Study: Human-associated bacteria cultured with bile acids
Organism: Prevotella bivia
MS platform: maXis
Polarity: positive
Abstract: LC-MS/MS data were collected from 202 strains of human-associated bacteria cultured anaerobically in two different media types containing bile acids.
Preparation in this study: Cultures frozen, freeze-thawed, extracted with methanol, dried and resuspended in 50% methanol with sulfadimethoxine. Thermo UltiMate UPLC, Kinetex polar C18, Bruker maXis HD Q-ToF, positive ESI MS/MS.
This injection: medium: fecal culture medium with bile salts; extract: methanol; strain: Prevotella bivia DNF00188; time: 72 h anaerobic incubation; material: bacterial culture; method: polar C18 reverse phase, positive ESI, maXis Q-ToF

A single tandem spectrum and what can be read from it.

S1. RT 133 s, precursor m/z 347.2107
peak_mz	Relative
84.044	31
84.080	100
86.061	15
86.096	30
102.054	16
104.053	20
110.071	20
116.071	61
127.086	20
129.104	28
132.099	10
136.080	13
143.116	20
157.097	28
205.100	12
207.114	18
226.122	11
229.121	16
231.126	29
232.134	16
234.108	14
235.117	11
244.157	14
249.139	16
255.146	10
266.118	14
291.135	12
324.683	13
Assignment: Low-mass fragments fit 116.071 C5H10NO2+, 102.054 C4H8NO2+, 86.096 C5H12N+, 86.061 C4H8NO+, 84.080 C5H10N+, 84.044 C4H6NO+. Possible markers: 86.096 (leucine or isoleucine immonium), 84.080 (lysine or pipecolate immonium), 84.044 (glutamate or glutamine fragment).
